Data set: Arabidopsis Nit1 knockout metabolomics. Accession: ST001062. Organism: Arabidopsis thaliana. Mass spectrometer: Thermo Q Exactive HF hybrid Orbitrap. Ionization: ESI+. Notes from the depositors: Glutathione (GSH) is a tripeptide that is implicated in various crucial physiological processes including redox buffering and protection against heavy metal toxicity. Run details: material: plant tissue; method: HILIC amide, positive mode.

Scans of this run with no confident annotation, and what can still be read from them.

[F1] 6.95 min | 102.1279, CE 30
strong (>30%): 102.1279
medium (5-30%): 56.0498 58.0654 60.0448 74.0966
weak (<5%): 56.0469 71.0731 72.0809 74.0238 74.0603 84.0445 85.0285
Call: C6H16N+; most likely C6H15N as [M+H]+. No structure assigned. Likely class: Organonitrogen compounds.
Possible structures for C6H15N [M+H]+ (probability): Triethylamine, CCN(CC)CC 41%; something else 59%
Assigned peaks: 58.0654 C3H8N+ loss of C3H8; 72.0809 C4H10N+ loss of C2H6; 74.0966 C4H12N+ loss of C2H4; 102.1279 C6H16N+ (precursor)

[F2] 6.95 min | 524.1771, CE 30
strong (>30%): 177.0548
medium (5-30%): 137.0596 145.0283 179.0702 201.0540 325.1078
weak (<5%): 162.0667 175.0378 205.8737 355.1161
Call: Likely Feruloylmalate(4-O-8)Coniferyl alcohol-2, COc1cc(C(O)C(CO)Oc2ccc(C=CC(=O)OC(CC(=O)O)C(=O)O)cc2OC)ccc1O or a close isomer (C24H26O12, [M+NH4]+).
Possible structures for C24H26O12 [M+NH4]+ (probability): Feruloylmalate(4-O-8)Coniferyl alcohol-2, COc1cc(C(O)C(CO)Oc2ccc(C=CC(=O)OC(CC(=O)O)C(=O)O)cc2OC)ccc1O 45%; something else 55%
Assigned peaks: 137.0596 C8H9O2+; 145.0283 C9H5O2+; 177.0548 C10H9O3+; 179.0702 C10H11O3+; 201.0540 C12H9O3+; 325.1078 C19H17O5+ loss of C5H13NO7

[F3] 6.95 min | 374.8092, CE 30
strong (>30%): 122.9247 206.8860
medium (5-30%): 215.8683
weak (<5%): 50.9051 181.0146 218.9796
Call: Likely inorganic or metal-containing ion.
